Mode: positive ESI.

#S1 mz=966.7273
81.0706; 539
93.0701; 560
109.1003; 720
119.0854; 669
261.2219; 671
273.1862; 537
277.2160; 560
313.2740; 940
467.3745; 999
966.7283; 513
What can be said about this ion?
Low-mass fragments fit 81.0706 C6H9+. It comes off at 17.9 min.

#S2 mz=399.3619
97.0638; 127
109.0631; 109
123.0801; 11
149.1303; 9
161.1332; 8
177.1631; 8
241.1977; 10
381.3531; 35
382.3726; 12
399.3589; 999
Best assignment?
[M+H]+ of C28H46O; best candidate, uncertain: campest-4-en-3-one, CC(C)C(C)CCC(C)C1CCC2C3CCC4=CC(=O)CCC4(C)C3CCC12C. Likely class: Steroids and steroid derivatives. Estimated probability 0.58. It comes off at 17.6 min.
Chance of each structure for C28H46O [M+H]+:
  campest-4-en-3-one, CC(C)C(C)CCC(C)C1CCC2C3CCC4=CC(=O)CCC4(C)C3CCC12C 0.58
  CCC(C)CCCC(C)C1CCC2C3CCC4=CC(=O)CCC4(C)C3CCC12C 0.03
  other 0.39
Peak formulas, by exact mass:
  399.3589 precursor
  381.3531 C28H45+ (H2O lost)
  123.0801 C8H11O+
  109.0631 C7H9O+
  97.0638 C6H9O+

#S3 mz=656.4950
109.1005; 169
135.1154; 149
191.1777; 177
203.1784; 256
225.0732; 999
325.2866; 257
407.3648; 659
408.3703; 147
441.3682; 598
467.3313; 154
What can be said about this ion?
Tentative composition C40H66NO6+. Estimated probability 0.75. It comes off at 17.7 min.
Peak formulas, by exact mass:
  467.3313 C27H47O6+ (C13H19N lost)
  441.3682 C30H49O2+
  407.3648 C30H47+
  325.2866 C24H37+
  225.0732 C11H13O5+
  135.1154 C10H15+
  109.1005 C8H13+

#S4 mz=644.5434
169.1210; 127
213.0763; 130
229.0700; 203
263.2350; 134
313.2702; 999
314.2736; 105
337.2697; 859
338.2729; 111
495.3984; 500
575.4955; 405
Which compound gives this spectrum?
Tentative composition C37H74NO7+. It comes off at 17.3 min.
Peak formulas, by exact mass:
  337.2697 C21H37O3+
  313.2702 C19H37O3+
  263.2350 C18H31O+
  229.0700 C10H13O6+
  213.0763 C10H13O5+
  169.1210 C10H17O2+

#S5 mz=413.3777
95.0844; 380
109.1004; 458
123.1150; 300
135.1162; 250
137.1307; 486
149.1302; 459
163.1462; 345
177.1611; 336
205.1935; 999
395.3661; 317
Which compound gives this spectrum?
Precursor loses H2O to 395.3661. It comes off at 17.1 min.

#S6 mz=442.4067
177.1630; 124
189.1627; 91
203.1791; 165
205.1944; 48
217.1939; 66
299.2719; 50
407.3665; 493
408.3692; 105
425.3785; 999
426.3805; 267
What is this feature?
Candidate ion formulas, none certain: C30H52NO+ (score 0.81, explains 92%). The first would be C30H51NO as [M+H]+. If C30H52NO+: peaks explained: 425.3785 C30H49O+, 407.3665 C30H47+, 299.2719 C22H35+. Precursor loses NH3 to 425.3785, H2O + NH3 to 407.3665. It comes off at 17.8 min.

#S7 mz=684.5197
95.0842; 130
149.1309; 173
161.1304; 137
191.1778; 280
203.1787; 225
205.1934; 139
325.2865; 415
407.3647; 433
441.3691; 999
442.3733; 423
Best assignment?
Likely formula C42H66O6 ([M+NH4]+, ion C42H70NO6+). Estimated probability 0.84. It comes off at 17.6 min.
Peak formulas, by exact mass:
  441.3691 C30H49O2+
  407.3647 C30H47+
  325.2865 C24H37+
  95.0842 C7H11+

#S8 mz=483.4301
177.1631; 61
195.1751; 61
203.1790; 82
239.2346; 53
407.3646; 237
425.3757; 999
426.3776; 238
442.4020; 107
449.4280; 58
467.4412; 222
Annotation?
Tentative composition C32H55N2O+. Estimated probability 0.55. It comes off at 17.8 min.
Peak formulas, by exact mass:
  442.4020 C30H52NO+ (C2H3N lost)
  425.3757 C30H49O+ (C2H6N2 lost)
  407.3646 C30H47+ (C2H8N2O lost)
  239.2346 C16H31O+
  195.1751 C13H23O+

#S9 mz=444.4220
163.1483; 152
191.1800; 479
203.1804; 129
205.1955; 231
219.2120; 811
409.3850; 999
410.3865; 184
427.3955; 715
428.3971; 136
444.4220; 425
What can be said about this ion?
Ion formula C30H54NO+; adduct and structure open. This scan alone may not settle the call. Estimated probability 0.95. It comes off at 17.9 min.
Chance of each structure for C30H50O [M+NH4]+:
  beta-amyrin, CC1(C)CCC2(C)CCC3(C)C(=CCC4C5(C)CCC(O)C(C)(C)C5CCC43C)C2C1 0.18
  CC(C)C1=C2CCC3(C)C(CCC4C5(C)CCC(O)C(C)(C)C5CCC43C)C2(C)CC1 0.03
  other 0.79
Peak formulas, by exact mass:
  444.4220 precursor
  427.3955 C30H51O+ (NH3 lost)
  409.3850 C30H49+ (H2O + NH3 lost)
  219.2120 C16H27+
  163.1483 C12H19+

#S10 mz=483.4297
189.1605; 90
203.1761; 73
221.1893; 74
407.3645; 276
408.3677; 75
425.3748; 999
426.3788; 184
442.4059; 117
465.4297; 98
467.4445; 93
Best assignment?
Tentative composition C32H55N2O+. Estimated probability 0.55. It comes off at 17.6 min.
Peak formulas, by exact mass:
  442.4059 C30H52NO+ (C2H3N lost)
  425.3748 C30H49O+ (C2H6N2 lost)
  407.3645 C30H47+ (C2H8N2O lost)
  221.1893 C15H25O+

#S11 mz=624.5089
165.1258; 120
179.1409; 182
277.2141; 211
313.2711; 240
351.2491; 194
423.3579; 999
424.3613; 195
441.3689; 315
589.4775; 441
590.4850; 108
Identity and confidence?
Candidate ion formulas, none certain: C39H66N3O3+ (score 0.09, explains 90%). It comes off at 17.3 min.

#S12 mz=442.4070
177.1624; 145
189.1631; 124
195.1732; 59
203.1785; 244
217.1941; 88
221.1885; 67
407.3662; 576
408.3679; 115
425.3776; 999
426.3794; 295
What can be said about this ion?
Candidate ion formulas, none certain: C30H52NO+ (score 0.66, explains 84%); C27H56NOS+ (score 0.24, explains 95%). The first would be C30H51NO as [M+H]+. If C30H52NO+: assigned ions: 425.3776 C30H49O+, 407.3662 C30H47+, 221.1885 C15H25O+, 195.1732 C13H23O+. Precursor loses NH3 to 425.3776, H2O + NH3 to 407.3662. It comes off at 17.8 min.

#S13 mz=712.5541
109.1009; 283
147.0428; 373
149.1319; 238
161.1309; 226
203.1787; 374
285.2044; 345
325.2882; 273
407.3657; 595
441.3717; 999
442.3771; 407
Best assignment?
Tentative composition C44H74NO6+. Estimated probability 0.80. It comes off at 18.0 min.
Peak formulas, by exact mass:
  441.3717 C30H49O2+
  407.3657 C30H47+
  325.2882 C24H37+
  285.2044 C16H29O4+
  147.0428 C9H7O2+
  109.1009 C8H13+

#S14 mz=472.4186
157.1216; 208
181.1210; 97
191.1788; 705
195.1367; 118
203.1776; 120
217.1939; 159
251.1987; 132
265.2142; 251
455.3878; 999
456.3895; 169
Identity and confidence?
Tentative composition C31H54NO2+. Estimated probability 0.52. It comes off at 17.8 min.
Peak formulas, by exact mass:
  455.3878 C31H51O2+ (NH3 lost)
  265.2142 C17H29O2+
  251.1987 C16H27O2+
  195.1367 C12H19O2+
  181.1210 C11H17O2+
  157.1216 C9H17O2+

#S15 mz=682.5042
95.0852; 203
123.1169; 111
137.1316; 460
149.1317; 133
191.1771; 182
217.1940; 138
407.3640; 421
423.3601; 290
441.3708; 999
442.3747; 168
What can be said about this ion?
Likely formula C42H64O6 ([M+NH4]+, ion C42H68NO6+). Estimated probability 0.78. It comes off at 17.7 min.
Peak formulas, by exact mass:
  441.3708 C30H49O2+
  423.3601 C30H47O+
  407.3640 C30H47+
  123.1169 C9H15+
  95.0852 C7H11+

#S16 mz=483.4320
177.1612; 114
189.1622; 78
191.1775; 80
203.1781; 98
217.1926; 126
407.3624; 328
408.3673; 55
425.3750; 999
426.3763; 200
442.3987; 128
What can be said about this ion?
Tentative composition C32H55N2O+. Estimated probability 0.55. It comes off at 17.3 min.
Peak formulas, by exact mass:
  442.3987 C30H52NO+ (C2H3N lost)
  425.3750 C30H49O+ (C2H6N2 lost)
  407.3624 C30H47+ (C2H8N2O lost)

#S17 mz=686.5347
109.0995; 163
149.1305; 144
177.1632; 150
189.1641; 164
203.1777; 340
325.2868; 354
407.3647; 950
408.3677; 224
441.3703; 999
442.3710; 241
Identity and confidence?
Candidate ion formulas, none certain: C42H72NO6+ (score 0.32, explains 95%). It comes off at 17.8 min.

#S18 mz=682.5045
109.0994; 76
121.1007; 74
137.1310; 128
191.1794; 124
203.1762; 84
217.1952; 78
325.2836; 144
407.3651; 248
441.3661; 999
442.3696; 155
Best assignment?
Likely formula C42H64O6 ([M+NH4]+, ion C42H68NO6+). Much of the strong signal is not assigned to this ion. It comes off at 17.2 min.

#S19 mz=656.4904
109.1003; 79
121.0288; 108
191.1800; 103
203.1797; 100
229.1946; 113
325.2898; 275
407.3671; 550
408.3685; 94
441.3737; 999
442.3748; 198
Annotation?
Tentative composition C40H66NO6+. Estimated probability 0.75. It comes off at 17.9 min.
Peak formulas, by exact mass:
  441.3737 C30H49O2+
  407.3671 C30H47+
  325.2898 C24H37+
  229.1946 C17H25+
  121.0288 C7H5O2+
  109.1003 C8H13+

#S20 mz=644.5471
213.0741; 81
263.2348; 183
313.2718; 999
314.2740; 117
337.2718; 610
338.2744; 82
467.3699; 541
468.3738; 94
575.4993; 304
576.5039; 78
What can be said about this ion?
Tentative composition C37H74NO7+. It comes off at 17.5 min.
Peak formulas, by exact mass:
  337.2718 C21H37O3+
  313.2718 C19H37O3+
  263.2348 C18H31O+
  213.0741 C10H13O5+

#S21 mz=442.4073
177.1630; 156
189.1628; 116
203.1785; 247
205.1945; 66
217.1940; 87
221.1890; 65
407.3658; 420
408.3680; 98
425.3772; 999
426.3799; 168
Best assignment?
Candidate ion formulas, none certain: C30H52NO+ (score 0.80, explains 92%). The first would be C30H51NO as [M+H]+. If C30H52NO+: fragment formulas: 425.3772 C30H49O+, 407.3658 C30H47+, 221.1890 C15H25O+. Precursor loses NH3 to 425.3772. It comes off at 17.8 min.

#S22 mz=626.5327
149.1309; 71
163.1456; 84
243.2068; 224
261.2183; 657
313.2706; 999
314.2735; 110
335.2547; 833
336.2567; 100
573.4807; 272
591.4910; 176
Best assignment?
Tentative composition C37H72NO6+. It comes off at 17.1 min.
Peak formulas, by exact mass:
  591.4910 C37H67O5+ (H2O + NH3 lost)
  573.4807 C37H65O4+ (2 H2O + NH3 lost)
  335.2547 C21H35O3+
  313.2706 C19H37O3+
  261.2183 C18H29O+

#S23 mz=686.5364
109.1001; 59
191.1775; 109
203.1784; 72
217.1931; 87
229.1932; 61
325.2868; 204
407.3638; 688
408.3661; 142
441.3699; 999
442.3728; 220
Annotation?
Tentative composition C42H72NO6+. This ion alone may not settle the call. Estimated probability 0.64. It comes off at 18.1 min.
Peak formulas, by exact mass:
  441.3699 C30H49O2+
  407.3638 C30H47+
  325.2868 C24H37+
  229.1932 C17H25+
  109.1001 C8H13+

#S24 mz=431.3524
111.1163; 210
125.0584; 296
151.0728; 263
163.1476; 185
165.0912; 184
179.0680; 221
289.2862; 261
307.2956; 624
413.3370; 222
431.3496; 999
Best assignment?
Tentative composition C28H47O3+. Estimated probability 0.84. It comes off at 18.0 min.
Peak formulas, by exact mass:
  431.3496 precursor
  413.3370 C28H45O2+ (H2O lost)
  307.2956 C21H39O+ (C7H8O2 lost)
  289.2862 C21H37+ (C7H10O3 lost)
  179.0680 C10H11O3+
  165.0912 C10H13O2+
  163.1476 C12H19+
  125.0584 C7H9O2+
  111.1163 C8H15+

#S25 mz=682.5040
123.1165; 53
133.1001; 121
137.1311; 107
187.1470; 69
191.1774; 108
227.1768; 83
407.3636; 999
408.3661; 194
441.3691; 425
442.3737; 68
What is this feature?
Likely formula C42H64O6 ([M+NH4]+, ion C42H68NO6+). Estimated probability 0.79. It comes off at 17.4 min.
Peak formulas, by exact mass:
  441.3691 C30H49O2+
  407.3636 C30H47+
  227.1768 C17H23+
  187.1470 C14H19+
  123.1165 C9H15+

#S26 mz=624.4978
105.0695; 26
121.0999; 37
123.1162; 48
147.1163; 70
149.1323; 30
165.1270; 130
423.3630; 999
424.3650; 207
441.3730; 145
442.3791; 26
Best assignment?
Likely formula C40H62O4 ([M+NH4]+, ion C40H66NO4+). Estimated probability 0.79. It comes off at 18.0 min.
Peak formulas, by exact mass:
  441.3730 C30H49O2+ (C10H17NO2 lost)
  423.3630 C30H47O+
  165.1270 C11H17O+
  147.1163 C11H15+
  123.1162 C9H15+

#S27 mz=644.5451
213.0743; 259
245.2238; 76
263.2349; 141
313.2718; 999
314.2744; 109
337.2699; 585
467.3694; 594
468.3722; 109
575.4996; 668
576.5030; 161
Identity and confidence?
Tentative composition C37H74NO7+. It comes off at 17.5 min.
Peak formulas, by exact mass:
  337.2699 C21H37O3+
  313.2718 C19H37O3+
  263.2349 C18H31O+
  245.2238 C18H29+
  213.0743 C10H13O5+

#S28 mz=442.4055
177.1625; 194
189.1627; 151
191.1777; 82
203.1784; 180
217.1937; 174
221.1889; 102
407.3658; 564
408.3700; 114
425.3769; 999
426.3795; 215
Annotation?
Ion formula C30H52NO+; adduct and structure open. This scan alone may not settle the call. Estimated probability 0.98. It comes off at 17.5 min.
Peak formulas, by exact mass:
  425.3769 C30H49O+ (NH3 lost)
  407.3658 C30H47+ (H2O + NH3 lost)
  221.1889 C15H25O+

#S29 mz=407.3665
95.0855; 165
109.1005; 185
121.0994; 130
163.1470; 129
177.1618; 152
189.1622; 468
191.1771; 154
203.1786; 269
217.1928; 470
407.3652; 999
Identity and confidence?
Likely formula C30H50O2 ([M+H-2H2O]+, ion C30H47+). This scan alone may not settle the call. Estimated probability 0.71. It comes off at 17.6 min.
Peak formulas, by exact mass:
  407.3652 precursor
  163.1470 C12H19+
  109.1005 C8H13+
  95.0855 C7H11+

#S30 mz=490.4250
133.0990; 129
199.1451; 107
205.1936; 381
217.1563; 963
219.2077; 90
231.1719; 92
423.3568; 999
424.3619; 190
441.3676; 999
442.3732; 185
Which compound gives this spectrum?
Tentative composition C31H56NO3+. Estimated probability 0.80. It comes off at 17.2 min.
Peak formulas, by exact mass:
  441.3676 C30H49O2+ (CH7NO lost)
  423.3568 C30H47O+ (CH9NO2 lost)
  231.1719 C16H23O+
  219.2077 C16H27+
  217.1563 C15H21O+

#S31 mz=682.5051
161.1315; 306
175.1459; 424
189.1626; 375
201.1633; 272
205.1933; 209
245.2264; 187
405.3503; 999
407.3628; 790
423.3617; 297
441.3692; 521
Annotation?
Tentative composition C42H68NO6+. Estimated probability 0.57. It comes off at 17.8 min.
Peak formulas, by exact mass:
  441.3692 C30H49O2+
  423.3617 C30H47O+
  407.3628 C30H47+
  405.3503 C30H45+
  245.2264 C18H29+
  201.1633 C15H21+
  175.1459 C13H19+

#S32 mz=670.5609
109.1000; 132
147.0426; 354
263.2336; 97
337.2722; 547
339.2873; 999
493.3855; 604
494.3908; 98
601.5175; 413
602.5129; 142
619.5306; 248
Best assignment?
Likely formula C39H72O7 ([M+NH4]+, ion C39H76NO7+). Estimated probability 0.88. It comes off at 17.6 min.
Peak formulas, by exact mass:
  602.5129 C38H68NO4+ (CH8O3 lost)
  339.2873 C21H39O3+
  337.2722 C21H37O3+
  263.2336 C18H31O+
  147.0426 C9H7O2+
  109.1000 C8H13+

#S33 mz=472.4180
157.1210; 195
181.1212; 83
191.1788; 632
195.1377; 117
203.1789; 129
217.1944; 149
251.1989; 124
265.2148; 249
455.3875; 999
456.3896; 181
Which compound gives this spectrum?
Tentative composition C31H54NO2+. Estimated probability 0.52. It comes off at 17.8 min.
Peak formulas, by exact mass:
  455.3875 C31H51O2+ (NH3 lost)
  265.2148 C17H29O2+
  251.1989 C16H27O2+
  195.1377 C12H19O2+
  181.1212 C11H17O2+
  157.1210 C9H17O2+

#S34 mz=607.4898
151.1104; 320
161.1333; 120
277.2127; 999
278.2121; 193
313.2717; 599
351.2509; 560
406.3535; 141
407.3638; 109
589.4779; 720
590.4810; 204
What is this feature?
Tentative composition C37H67O6+. It comes off at 17.5 min.
Peak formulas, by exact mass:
  589.4779 C37H65O5+ (H2O lost)
  351.2509 C21H35O4+
  313.2717 C19H37O3+
  277.2127 C18H29O2+
  151.1104 C10H15O+

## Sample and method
Sample origin: Euphorbia platyclada
Instrument: Maxis II q-TOF
Preparation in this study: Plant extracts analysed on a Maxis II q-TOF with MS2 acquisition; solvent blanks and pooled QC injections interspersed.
Dataset: Various plant parts
Keywords: Euphorbia, LC-MS
Repository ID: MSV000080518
